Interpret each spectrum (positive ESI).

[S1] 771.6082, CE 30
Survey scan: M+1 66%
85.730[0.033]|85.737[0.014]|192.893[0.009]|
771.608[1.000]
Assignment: Tentative composition C53H80NaO2+. Another ion of the same compound would help confirm this. Retention time: 9.5 min.

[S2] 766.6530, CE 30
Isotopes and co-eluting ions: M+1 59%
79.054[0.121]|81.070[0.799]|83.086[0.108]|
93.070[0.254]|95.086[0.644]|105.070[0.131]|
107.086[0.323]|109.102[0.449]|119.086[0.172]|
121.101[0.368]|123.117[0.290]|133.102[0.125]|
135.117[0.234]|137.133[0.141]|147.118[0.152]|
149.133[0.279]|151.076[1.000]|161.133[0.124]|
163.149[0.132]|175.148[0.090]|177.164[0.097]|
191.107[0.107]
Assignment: [M+NH4]+ of C53H80O2; best candidate, uncertain: Plastoquinone, CC(C)=CCCC(C)=CCCC(C)=CCCC(C)=CCCC(C)=CCCC(C)=CCCC(C)=CCCC(C)=CCCC(C)=CCC1=CC(=O)C(C)=C(C)C1=O. Retention time: 9.5 min.
Possible structures for C53H80O2 [M+NH4]+ (probability): Plastoquinone, CC(C)=CCCC(C)=CCCC(C)=CCCC(C)=CCCC(C)=CCCC(C)=CCCC(C)=CCCC(C)=CCCC(C)=CCC1=CC(=O)C(C)=C(C)C1=O (0.67); not listed (0.33)
Peak assignments: m/z 79.054 C6H7+; m/z 81.070 C6H9+; m/z 83.086 C6H11+; m/z 93.070 C7H9+; m/z 95.086 C7H11+; m/z 105.070 C8H9+; m/z 107.086 C8H11+; m/z 109.102 C8H13+; m/z 119.086 C9H11+; m/z 121.101 C9H13+; m/z 123.117 C9H15+; m/z 133.102 C10H13+; m/z 135.117 C10H15+; m/z 137.133 C10H17+; m/z 147.118 C11H15+; m/z 149.133 C11H17+; m/z 151.076 C9H11O2+; m/z 161.133 C12H17+; m/z 163.149 C12H19+; m/z 175.148 C13H19+; m/z 177.164 C13H21+; m/z 191.107 C12H15O2+

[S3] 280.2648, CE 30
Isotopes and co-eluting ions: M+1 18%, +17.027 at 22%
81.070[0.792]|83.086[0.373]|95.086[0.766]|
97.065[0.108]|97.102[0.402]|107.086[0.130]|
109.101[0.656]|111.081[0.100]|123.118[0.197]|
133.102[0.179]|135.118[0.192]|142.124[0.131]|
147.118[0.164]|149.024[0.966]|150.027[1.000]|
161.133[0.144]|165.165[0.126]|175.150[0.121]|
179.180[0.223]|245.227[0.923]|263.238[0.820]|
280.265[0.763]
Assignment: Ion formula C18H34NO+; adduct and structure open. Retention time: 10.4 min.
Peak assignments: m/z 81.070 C6H9+; m/z 83.086 C6H11+; m/z 95.086 C7H11+; m/z 97.065 C6H9O+; m/z 97.102 C7H13+; m/z 107.086 C8H11+; m/z 109.101 C8H13+; m/z 111.081 C7H11O+; m/z 123.118 C9H15+; m/z 133.102 C10H13+; m/z 135.118 C10H15+; m/z 142.124 C8H16NO+; m/z 147.118 C11H15+; m/z 165.165 C12H21+; m/z 179.180 C13H23+; m/z 245.227 C18H29+; m/z 263.238 C18H31O+; m/z 280.265 precursor

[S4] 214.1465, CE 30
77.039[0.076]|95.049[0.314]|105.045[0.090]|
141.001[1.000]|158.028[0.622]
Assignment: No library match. No confident formula. The spectrum may be mixed. Retention time: 10.3 min.

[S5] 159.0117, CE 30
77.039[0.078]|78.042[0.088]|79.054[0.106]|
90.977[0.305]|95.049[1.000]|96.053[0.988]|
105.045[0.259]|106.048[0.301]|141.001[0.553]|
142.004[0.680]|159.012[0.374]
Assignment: [M+H]+ of C6H6O3S: Benzenesulfonic acid, O=S(=O)(O)c1ccccc1. Some main peaks are unassigned, so the spectrum may be mixed. The spectrum may be mixed. Retention time: 10.0 min.

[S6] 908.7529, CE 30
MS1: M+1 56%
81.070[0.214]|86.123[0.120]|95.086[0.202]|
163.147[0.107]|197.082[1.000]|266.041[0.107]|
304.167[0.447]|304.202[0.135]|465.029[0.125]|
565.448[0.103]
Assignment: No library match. No confident formula. Low-mass fragments fit 95.086 C7H11+, 81.070 C6H9+. Retention time: 9.5 min.

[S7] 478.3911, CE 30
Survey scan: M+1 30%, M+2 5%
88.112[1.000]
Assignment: Tentative composition C29H52NO4+. Retention time: 10.4 min.
Peak assignments: m/z 88.112 C5H14N+

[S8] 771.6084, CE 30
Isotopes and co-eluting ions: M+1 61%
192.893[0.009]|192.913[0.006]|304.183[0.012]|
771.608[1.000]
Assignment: Tentative composition C53H80NaO2+. Another ion of the same compound would help confirm this. Retention time: 9.5 min.

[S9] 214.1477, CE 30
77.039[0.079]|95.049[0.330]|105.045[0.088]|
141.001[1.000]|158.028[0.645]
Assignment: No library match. No confident formula. The spectrum may be mixed. Retention time: 9.8 min.

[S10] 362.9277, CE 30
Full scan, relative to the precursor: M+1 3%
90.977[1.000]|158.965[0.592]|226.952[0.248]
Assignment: Likely inorganic or metal-containing ion. Retention time: 9.7 min.

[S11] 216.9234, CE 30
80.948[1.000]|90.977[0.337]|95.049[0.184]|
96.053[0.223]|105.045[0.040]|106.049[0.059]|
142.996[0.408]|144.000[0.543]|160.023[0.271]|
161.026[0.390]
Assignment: Probably not a sample metabolite as such: salt cluster ion, C2O2ClF3Na3+. The spectrum may be mixed. Retention time: 10.3 min.

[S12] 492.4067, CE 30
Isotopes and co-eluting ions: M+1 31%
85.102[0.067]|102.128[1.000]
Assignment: Tentative composition C30H54NO4+. Retention time: 10.1 min.
Peak assignments: m/z 85.102 C6H13+; m/z 102.128 C6H16N+

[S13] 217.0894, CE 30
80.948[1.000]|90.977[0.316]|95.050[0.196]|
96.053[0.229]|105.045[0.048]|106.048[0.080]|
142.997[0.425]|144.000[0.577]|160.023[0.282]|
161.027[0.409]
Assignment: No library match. No confident formula. Mass differences fit C4H8 to 161.027. Low-mass fragments fit 95.050 C6H7O+. Retention time: 9.9 min.

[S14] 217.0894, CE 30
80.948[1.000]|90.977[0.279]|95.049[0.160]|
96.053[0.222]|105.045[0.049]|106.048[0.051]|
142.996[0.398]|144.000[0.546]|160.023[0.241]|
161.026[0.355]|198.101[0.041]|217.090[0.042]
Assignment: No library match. No confident formula. Mass differences fit C4H8 to 161.026. Low-mass fragments fit 95.049 C6H7O+. Retention time: 9.6 min.

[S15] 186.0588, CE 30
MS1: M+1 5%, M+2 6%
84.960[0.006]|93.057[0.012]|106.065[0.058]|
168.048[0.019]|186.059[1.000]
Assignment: Tentative composition C8H12NO2S+. The call may need more than this one scan. Retention time: 10.3 min.
Peak assignments: m/z 93.057 C6H7N+•; m/z 106.065 C7H8N+; m/z 168.048 C8H10NOS+; m/z 186.059 precursor

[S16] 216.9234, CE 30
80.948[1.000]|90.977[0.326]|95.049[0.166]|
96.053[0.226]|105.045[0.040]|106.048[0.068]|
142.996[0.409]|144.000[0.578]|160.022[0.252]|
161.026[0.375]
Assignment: Probably not a sample metabolite as such: salt cluster ion, C2O2ClF3Na3+. The spectrum may be mixed. Retention time: 9.8 min.

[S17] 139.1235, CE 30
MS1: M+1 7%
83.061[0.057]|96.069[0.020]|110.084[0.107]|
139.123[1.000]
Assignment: Ion formula C8H15N2+; adduct and structure open. Retention time: 10.2 min.
Possible structures (probability): C4mim, CCCCn1cc[n+](C)c1 as [M]+ (0.20); 5-butan-2-yl-2-methyl-1H-imidazole, CCC(C)c1cnc(C)[nH]1 as [M+H]+ (0.09); 5-butan-2-yl-1-methylimidazole, CCC(C)c1cncn1C as [M+H]+ (0.05); not listed (0.66)
Peak assignments: m/z 83.061 C4H7N2+; m/z 139.123 precursor

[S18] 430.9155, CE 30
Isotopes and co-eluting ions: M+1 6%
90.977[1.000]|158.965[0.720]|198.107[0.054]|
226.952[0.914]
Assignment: Probably not a sample metabolite as such: salt cluster ion, C6H6O12Na7+. Retention time: 10.2 min.

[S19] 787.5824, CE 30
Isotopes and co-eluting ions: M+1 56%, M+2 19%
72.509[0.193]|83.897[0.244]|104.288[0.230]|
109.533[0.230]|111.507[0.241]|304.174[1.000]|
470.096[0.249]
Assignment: Tentative composition C53H80KO2+. Another ion of the same compound would help confirm this. Some main peaks are unassigned, so the spectrum may be mixed. Retention time: 9.5 min.

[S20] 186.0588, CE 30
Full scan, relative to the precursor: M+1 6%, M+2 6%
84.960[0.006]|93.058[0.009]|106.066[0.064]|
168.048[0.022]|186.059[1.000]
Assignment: Tentative composition C8H12NO2S+. The call may need more than this one scan. Retention time: 9.9 min.
Peak assignments: m/z 93.058 C6H7N+•; m/z 106.066 C7H8N+; m/z 168.048 C8H10NOS+; m/z 186.059 precursor

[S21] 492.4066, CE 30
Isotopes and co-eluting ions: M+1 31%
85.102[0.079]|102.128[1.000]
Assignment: Tentative composition C30H54NO4+. Retention time: 10.0 min.
Peak assignments: m/z 85.102 C6H13+

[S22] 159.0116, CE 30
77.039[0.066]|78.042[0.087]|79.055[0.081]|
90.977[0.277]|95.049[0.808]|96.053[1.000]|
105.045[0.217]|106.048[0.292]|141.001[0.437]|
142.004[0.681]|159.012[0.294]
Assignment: Ion formula C6H7O3S+; adduct and structure open. Some main peaks are unassigned, so the spectrum may be mixed. The spectrum may be mixed. Retention time: 9.6 min.

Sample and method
Organism: Homo sapiens
Instrument: Thermo Q Exactive Plus Orbitrap
Study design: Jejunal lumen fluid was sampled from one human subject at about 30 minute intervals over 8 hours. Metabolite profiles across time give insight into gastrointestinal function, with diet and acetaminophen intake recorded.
Material: jejunum lumen supernatant
Method: CSH, positive mode
Time: time point 15
Run details: factor: Time point 15
Data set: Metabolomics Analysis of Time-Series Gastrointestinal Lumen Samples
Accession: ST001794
